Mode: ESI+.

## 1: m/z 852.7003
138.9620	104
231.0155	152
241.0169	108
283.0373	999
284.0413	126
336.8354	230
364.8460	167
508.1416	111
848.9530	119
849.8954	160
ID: Ion formula probably C54H94NO6+. A better scan would help confirm this. Observed at 9.1 min.

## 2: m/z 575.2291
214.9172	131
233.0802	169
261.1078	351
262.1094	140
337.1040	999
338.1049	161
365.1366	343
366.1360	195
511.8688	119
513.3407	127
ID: Ion formula probably C31H36NaO9+. A better scan would help confirm this. Observed at 9.9 min.
Fragment ions: 233.0802 = C13H13O4+

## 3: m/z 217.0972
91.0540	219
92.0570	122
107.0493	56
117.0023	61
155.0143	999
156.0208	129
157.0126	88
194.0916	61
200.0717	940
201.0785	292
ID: Ion C9H17N2O2S+, likely [M+NH4]+ of C9H13NO2S; structure open. Class: Benzene and substituted derivatives. Observed at 3.7 min.
Ranked candidates for C9H13NO2S [M+NH4]+: N1,N1,4-trimethylbenzene-1-sulfonamide, Cc1ccc(S(=O)(=O)N(C)C)cc1 (10%) | Ethyl tosylamide, CCNS(=O)(=O)c1ccc(C)cc1 (4%) | none of these (86%)
Fragment ions: 91.0540 = C7H7+ | 107.0493 = C7H7O+ | 200.0717 = C9H14NO2S+ (NH3 lost)

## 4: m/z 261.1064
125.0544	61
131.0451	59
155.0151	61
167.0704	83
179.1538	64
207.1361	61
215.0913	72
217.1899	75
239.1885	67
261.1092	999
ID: Ion formula probably C13H18NaO4+. This ion alone may not settle the call. Observed at 3.9 min.

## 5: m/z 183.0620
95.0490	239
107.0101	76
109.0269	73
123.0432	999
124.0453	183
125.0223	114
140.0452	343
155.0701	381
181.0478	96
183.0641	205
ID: Likely Syringaldehyde, COc1cc(C=O)cc(OC)c1O (C9H10O4, [M+H]+). Observed at 2.6 min.
Ranked candidates for C9H10O4 [M+H]+: Syringaldehyde, COc1cc(C=O)cc(OC)c1O (76%) | none of these (24%)
Fragment ions: 95.0490 = C6H7O+ (C3H4O3 lost) | 109.0269 = C6H5O2+ (C3H6O2 lost) | 123.0432 = C7H7O2+ (C2H4O2 lost) | 125.0223 = C6H5O3+ (C3H6O lost) | 155.0701 = C8H11O3+ (CO lost) | 183.0641 = precursor

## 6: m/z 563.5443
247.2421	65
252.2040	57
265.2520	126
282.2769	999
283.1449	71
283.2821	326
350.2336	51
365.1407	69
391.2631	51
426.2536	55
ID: Ion formula probably C36H71N2O2+. This ion alone may not settle the call. Observed at 7.2 min.
Fragment ions: 247.2421 = C18H31+ | 265.2520 = C18H33O+ | 282.2769 = C18H36NO+

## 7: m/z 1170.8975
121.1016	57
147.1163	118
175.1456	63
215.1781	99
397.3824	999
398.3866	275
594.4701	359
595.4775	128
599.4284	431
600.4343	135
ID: Ion formula probably C70H124NO12+. This ion alone may not settle the call. Some main peaks are unassigned, so the spectrum may be mixed. Observed at 8.4 min.

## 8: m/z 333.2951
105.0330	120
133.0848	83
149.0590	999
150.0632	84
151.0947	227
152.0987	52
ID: Ion C19H41O4+, likely [M+H]+ of C19H40O4; structure open. Observed at 6.8 min.

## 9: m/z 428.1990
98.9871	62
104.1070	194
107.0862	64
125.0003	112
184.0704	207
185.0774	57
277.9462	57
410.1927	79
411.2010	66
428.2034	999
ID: Tentatively the lipid LPC 9:1;O2 (C17H34NO9P, [M+H]+). A better scan would help confirm this. Observed at 2.6 min.
Fragment ions: 104.1070 = C5H14NO+ | 107.0862 = C8H11+ | 125.0003 = C2H6O4P+ | 184.0704 = C5H15NO4P+ | 410.1927 = C17H33NO8P+ (H2O lost) | 428.2034 = precursor

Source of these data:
Organism: Homo sapiens
Acquired on: maXis
Material: skin swab
Title: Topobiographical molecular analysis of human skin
